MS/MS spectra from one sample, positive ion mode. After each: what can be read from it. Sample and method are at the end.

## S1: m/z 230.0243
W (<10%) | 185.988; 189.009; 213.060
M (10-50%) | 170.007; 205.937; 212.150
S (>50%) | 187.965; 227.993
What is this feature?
Reads as inorganic or metal-containing ion. A better scan would help confirm this. Estimated probability 0.78. RT 1911 s.

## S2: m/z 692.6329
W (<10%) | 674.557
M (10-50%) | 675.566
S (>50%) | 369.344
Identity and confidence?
The ion is C47H82NO2+. This ion alone may not settle the call. Much of the strong signal is not assigned to this ion. RT 1720 s.

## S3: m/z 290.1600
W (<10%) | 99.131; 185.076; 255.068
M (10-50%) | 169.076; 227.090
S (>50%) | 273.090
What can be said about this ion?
The ion is C13H24NO6+. A better scan would help confirm this. Much of the strong signal is not assigned to this ion. RT 299 s.

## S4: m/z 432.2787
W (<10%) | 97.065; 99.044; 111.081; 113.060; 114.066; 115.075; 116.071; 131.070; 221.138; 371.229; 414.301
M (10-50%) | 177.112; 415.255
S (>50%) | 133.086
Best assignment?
Likely Nonaethylene glycol, OCCOCCOCCOCCOCCOCCOCCOCCOCCO (C18H38O10, [M+NH4]+). Estimated probability 0.89. RT 149 s.
Possible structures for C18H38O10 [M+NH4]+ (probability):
Nonaethylene glycol, OCCOCCOCCOCCOCCOCCOCCOCCOCCO (0.89)
not listed (0.11)
Peaks:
97.065 C6H9O+
99.044 C5H7O2+
113.060 C6H9O2+
131.070 C6H11O3+
133.086 C6H13O3+
177.112 C8H17O4+
415.255 C18H39O10+ (NH3 lost)

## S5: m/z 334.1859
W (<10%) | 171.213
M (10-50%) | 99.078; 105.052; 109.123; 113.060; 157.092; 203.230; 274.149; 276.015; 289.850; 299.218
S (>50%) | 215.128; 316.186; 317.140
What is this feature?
Fragments with one fitting formula: 113.060 C6H9O2+. RT 1842 s.

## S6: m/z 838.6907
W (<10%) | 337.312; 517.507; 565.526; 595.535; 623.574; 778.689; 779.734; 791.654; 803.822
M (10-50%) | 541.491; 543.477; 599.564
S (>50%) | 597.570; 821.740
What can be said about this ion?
Ion formula probably C53H92NO6+. Estimated probability 0.56. RT 1527 s.
Peaks:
543.477 C36H63O3+
599.564 C40H73NO2+•

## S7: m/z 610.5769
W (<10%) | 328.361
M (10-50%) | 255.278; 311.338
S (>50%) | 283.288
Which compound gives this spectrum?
Ion formula probably C38H76NO4+. Estimated probability 0.90. RT 1308 s.

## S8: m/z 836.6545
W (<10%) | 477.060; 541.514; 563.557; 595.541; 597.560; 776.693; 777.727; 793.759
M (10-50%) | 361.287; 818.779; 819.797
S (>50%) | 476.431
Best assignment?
The ion is C49H91NO7P+. A better scan would help confirm this. RT 1495 s.

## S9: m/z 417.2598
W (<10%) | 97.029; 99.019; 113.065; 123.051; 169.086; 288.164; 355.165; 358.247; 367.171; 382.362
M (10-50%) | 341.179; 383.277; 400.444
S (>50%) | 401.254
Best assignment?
Fragments with one fitting formula: 99.019 C3H3N2O2+, 97.029 C5H5O2+. RT 91 s.

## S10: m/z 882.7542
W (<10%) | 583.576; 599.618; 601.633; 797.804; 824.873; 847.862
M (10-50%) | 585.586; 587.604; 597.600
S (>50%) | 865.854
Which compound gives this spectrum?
Ion formula probably C56H100NO6+. Much of the strong signal is not assigned to this ion. RT 1601 s.

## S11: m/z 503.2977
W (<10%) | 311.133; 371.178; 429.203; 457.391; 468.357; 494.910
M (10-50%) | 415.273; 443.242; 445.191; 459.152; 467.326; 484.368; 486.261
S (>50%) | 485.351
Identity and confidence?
Ion formula probably C27H44NaO7+. A better scan would help confirm this. RT 632 s.

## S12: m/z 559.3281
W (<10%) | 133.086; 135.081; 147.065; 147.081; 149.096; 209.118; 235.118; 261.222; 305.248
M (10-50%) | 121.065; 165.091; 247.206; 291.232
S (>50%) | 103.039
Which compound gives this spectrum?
Fragments with one fitting formula: 147.065 C6H11O4+, 133.086 C6H13O3+, 121.065 C8H9O+, 103.039 C4H7O3+. Formula candidates: C32H47O8+ 0.32; C33H43N4O4+ 0.09. RT 430 s.

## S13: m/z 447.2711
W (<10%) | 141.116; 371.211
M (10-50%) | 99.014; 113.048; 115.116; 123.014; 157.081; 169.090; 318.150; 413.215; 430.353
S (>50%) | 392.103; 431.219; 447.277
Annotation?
Unknown. RT 253 s.

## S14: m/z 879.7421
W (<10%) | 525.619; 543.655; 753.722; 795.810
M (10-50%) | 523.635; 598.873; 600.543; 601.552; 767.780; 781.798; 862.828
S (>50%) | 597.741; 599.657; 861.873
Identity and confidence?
The ion is C57H99O6+. A better scan would help confirm this. Much of the strong signal is not assigned to this ion. RT 1614 s.

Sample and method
Source: Homo sapiens
MS platform: LTQ Velos ETD
Sample: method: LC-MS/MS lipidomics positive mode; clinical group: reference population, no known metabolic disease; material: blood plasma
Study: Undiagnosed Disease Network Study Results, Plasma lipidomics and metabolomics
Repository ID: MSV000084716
